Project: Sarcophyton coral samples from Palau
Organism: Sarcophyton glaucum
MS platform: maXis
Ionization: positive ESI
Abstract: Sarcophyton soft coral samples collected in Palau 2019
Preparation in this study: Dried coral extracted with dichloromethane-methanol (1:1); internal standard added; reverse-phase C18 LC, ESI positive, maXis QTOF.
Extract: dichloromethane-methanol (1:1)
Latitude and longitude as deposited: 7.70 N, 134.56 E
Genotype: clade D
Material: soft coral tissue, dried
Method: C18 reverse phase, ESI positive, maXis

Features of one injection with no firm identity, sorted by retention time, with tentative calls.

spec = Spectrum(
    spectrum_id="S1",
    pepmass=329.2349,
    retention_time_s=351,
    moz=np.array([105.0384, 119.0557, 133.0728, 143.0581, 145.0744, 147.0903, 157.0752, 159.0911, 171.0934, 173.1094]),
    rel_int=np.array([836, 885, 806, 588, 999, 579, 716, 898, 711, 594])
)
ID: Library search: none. Formula: undetermined.

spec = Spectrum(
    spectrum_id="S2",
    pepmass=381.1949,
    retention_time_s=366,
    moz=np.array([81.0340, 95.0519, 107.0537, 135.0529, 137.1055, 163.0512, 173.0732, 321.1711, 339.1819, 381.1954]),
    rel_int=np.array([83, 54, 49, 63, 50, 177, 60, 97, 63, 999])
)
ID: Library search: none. Formula: undetermined. By mass alone: 81.0340 C5H5O+.

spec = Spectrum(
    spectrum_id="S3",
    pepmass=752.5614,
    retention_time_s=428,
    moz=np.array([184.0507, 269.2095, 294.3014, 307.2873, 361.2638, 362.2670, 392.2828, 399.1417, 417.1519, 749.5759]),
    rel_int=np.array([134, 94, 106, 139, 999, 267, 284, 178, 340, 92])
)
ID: Tentative composition C43H79NO7P+.

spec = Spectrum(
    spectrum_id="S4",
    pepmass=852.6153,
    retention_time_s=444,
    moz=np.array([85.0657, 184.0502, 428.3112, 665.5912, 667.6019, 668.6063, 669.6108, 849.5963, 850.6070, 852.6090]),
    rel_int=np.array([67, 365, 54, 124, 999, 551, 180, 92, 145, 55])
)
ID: Tentative composition C48H87NO9P+. (p = 0.52).
Fragment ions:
- 85.0657: C5H9O+
- 667.6019: C45H79O3+
- 852.6090: C48H87NO9P+ precursor

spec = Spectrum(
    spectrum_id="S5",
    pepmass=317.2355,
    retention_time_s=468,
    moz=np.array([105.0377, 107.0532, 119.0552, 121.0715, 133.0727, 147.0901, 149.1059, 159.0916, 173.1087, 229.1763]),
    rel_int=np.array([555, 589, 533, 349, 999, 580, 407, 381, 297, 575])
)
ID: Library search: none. Formula: undetermined.

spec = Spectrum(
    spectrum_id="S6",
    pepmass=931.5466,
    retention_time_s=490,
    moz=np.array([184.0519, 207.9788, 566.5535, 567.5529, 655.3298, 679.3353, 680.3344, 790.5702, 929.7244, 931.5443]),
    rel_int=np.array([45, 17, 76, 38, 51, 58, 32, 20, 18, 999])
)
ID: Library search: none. Formula: undetermined.

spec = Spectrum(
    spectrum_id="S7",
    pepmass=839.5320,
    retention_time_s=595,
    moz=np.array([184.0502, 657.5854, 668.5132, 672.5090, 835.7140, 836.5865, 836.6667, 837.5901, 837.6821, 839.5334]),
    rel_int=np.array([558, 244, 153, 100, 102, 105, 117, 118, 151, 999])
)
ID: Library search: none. Formula: undetermined.
